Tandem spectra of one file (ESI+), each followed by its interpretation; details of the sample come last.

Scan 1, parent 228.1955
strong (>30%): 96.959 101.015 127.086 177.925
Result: Best ion formula, uncertain: C13H26NO2+. Much of the strong signal is not assigned to this ion. The spectrum may be mixed. Eluted at 7.0 min. CE 50.

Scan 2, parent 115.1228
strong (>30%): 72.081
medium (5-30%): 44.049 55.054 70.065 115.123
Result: Likely formula C6H14N2 ([M+H]+, ion C6H15N2+). Eluted at 7.0 min. CE 50.
Chance of each structure for C6H14N2 [M+H]+: 2,4,5-trimethylimidazolidine, CC1NC(C)C(C)N1, p=5% | 2-methyl-1,3-diazepane, CC1NCCCCN1, p=4% | N'-ethenylbutane-1,4-diamine, C=CNCCCCN, p=4% | 2-(aziridin-1-yl)-2-methylpropan-1-amine, CC(C)(CN)N1CC1, p=3% | other, p=84%
Fragment ions: 44.049 = C2H6N+ | 55.054 = C4H7+ | 70.065 = C4H8N+ | 72.081 = C4H10N+ | 115.123 = C6H15N2+ precursor

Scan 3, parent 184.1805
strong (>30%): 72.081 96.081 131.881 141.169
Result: Likely formula C10H21N3 ([M+H]+, ion C10H22N3+). Eluted at 7.0 min. CE 50.
Fragment ions: 72.081 = C4H10N+ | 96.081 = C6H10N+

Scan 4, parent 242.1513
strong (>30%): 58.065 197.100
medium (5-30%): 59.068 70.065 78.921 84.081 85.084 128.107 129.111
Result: By mass alone: 128.107 C7H14NO+, 84.081 C5H10N+, 70.065 C4H8N+, 58.065 C3H8N+. Possible markers: 84.081 (lysine or pipecolate immonium). The spectrum may be mixed. Eluted at 7.0 min. CE 50.

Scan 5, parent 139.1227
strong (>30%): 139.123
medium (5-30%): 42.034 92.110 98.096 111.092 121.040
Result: The ion is C8H15N2+. Eluted at 7.0 min. CE 50.
Fragment ions: 42.034 = C2H4N+ | 98.096 = C6H12N+ | 111.092 = C6H11N2+ | 139.123 = C8H15N2+ precursor

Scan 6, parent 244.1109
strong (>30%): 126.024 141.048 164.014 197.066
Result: [M+H]+ of C10H17N3O2S, probably S-methyl-ergothioneine, CSc1ncc(CC(C(=O)[O-])[N+](C)(C)C)[nH]1. Eluted at 7.0 min. CE 50.
Chance of each structure for C10H17N3O2S [M+H]+: S-methyl-ergothioneine, CSc1ncc(CC(C(=O)[O-])[N+](C)(C)C)[nH]1, p=71% | other, p=29%
Fragment ions: 126.024 = C5H6N2S+• | 141.048 = C6H9N2S+

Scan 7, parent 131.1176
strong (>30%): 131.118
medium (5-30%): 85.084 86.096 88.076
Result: Likely formula C6H14N2O ([M+H]+, ion C6H15N2O+). Eluted at 7.0 min. CE 50.
Chance of each structure for C6H14N2O [M+H]+: isoleucinamide, CCC(C)C(N)C(N)=O, p=12% | CC(C)CC(N)C(N)=O, p=5% | 2-(dimethylamino)butanamide, CCC(C(N)=O)N(C)C, p=4% | other, p=79%
Fragment ions: 86.096 = C5H12N+ | 88.076 = C4H10NO+ | 131.118 = C6H15N2O+ precursor

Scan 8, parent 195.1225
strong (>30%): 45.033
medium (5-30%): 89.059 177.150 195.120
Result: Best ion formula, uncertain: C8H19O5+. Eluted at 7.0 min. CE 50.
Fragment ions: 45.033 = C2H5O+ | 89.059 = C4H9O2+

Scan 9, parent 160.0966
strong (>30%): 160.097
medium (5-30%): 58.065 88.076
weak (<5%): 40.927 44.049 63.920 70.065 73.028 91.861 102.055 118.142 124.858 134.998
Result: [M+H]+ of C7H13NO3; best candidate, uncertain: Betonicine, C[N+]1(C)CC(O)CC1C(=O)[O-]. Eluted at 7.1 min. CE 50.
Chance of each structure for C7H13NO3 [M+H]+: Betonicine, C[N+]1(C)CC(O)CC1C(=O)[O-], p=67% | other, p=33%
Fragment ions: 44.049 = C2H6N+ | 58.065 = C3H8N+ | 73.028 = C3H5O2+ | 88.076 = C4H10NO+ | 102.055 = C4H8NO2+ | 160.097 = C7H14NO3+ precursor

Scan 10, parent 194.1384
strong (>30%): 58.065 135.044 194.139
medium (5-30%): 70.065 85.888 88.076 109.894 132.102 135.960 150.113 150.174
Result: The ion is C8H20NO4+. Eluted at 7.1 min. CE 50.

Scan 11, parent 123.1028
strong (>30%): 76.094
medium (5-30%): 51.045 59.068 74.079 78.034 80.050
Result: By mass alone: 80.050 C5H6N+. Eluted at 7.1 min. CE 50.

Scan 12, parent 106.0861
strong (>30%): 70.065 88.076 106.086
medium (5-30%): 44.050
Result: [M+H]+ of C4H11NO2, probably Diethanolamine, OCCNCCO. Likely class: Organonitrogen compounds. Eluted at 7.1 min. CE 50.
Chance of each structure for C4H11NO2 [M+H]+: Diethanolamine, OCCNCCO, p=76% | other, p=24%
Fragment ions: 44.050 = C2H6N+ | 70.065 = C4H8N+ | 88.076 = C4H10NO+ | 106.086 = C4H12NO2+ precursor

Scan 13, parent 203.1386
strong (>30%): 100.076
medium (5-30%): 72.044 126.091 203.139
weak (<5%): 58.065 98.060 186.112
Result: [M+H]+ of C9H18N2O3; best candidate, uncertain: N-Acetylisoputreanine, CC(=O)NCCCNCCCC(=O)O. Likely class: Carboxylic acids and derivatives. Eluted at 7.1 min. CE 50.
Chance of each structure for C9H18N2O3 [M+H]+: N-Acetylisoputreanine, CC(=O)NCCCNCCCC(=O)O, p=68% | other, p=32%
Fragment ions: 72.044 = C3H6NO+ | 100.076 = C5H10NO+ | 126.091 = C7H12NO+ | 203.139 = C9H19N2O3+ precursor

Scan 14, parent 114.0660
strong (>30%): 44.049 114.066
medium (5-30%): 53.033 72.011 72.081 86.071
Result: Likely formula C4H7N3O ([M+H]+, ion C4H8N3O+). Eluted at 7.1 min. CE 50.
Chance of each structure for C4H7N3O [M+H]+: Creatinine, CN1CC(=O)NC1=N, p=33% | other, p=67%
Fragment ions: 44.049 = C2H6N+ | 86.071 = C3H8N3+ | 114.066 = C4H8N3O+ precursor

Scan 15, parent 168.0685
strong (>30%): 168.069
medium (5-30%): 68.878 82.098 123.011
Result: The ion is C5H14NO3S+. This scan alone may not settle the call. Eluted at 7.1 min. CE 50.

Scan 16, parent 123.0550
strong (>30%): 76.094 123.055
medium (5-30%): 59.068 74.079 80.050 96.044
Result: Best ion formula, uncertain: C6H7N2O+. May be an in-source fragment. The spectrum may be mixed. Eluted at 7.1 min. CE 50.

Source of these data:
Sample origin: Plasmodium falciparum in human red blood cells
Acquired on: Thermo Orbitrap Exploris 240
Material: red blood cells
Health: infected
Time: 12 h
Dose: 41 µM
Strain: PfD7-GFP
This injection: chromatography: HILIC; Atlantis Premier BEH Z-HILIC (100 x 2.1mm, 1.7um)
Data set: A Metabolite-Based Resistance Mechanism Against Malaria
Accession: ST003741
